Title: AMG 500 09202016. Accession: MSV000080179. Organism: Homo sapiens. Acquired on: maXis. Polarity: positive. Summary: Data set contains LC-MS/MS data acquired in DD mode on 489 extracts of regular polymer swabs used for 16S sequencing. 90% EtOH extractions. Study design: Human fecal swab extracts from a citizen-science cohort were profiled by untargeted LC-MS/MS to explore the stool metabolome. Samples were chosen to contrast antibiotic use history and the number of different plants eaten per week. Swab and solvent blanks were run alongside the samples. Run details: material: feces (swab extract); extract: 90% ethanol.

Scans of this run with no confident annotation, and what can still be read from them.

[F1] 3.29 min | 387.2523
369.2436, 999 <C24H33O3+ loss of H2O>
387.2544, 402 <C24H35O4+ (precursor)>
121.0656, 312 <C8H9O+>
323.2345, 307
179.1055, 192 <C11H15O2+>
109.0646, 183 <C7H9O+>
97.0651, 181 <C6H9O+>
351.2318, 179 <C24H31O2+ loss of 2 H2O>
147.1156, 177
135.0804, 148 <C9H11O+>
133.0994, 133
167.1052, 132
370.2479, 131
173.0957, 115 <C12H13O+>
Which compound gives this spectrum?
C24H35O4+; most likely C24H34O4 as [M+H]+. No structure assigned. Likely class: Steroids and steroid derivatives.
Possible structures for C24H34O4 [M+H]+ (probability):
- 3,12-Dioxochol-4-en-24-oic Acid, CC(CCC(=O)O)C1CCC2C3CCC4=CC(=O)CCC4(C)C3CC(=O)C12C 0.37
- 1,7-Dioxo-5beta-chol-2-en-24-oic acid, CC(CCC(=O)O)C1CCC2C3C(=O)CC4CC=CC(=O)C4(C)C3CCC12C 0.03
- CC(CCC(=O)O)C1CCC2C3C(=O)CC4=CC(=O)CCC4(C)C3CCC12C (in silico) 0.03
- CC(CCC(=O)O)C1CCC2C3CCC4=CC(=O)CCC4(C)C3C(=O)CC12C (in silico) 0.03
- none of these 0.54

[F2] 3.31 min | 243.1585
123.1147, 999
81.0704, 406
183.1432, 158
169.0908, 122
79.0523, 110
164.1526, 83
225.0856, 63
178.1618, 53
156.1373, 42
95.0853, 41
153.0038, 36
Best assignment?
Composition C13H23O4+; not identified further. This scan alone may not settle the call. Some main peaks are unassigned, so the spectrum may be mixed.

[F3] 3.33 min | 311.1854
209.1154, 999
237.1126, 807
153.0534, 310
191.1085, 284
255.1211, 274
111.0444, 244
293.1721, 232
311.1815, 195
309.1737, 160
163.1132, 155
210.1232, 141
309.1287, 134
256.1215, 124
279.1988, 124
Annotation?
Tentative composition C17H27O5+. This scan alone may not settle the call.
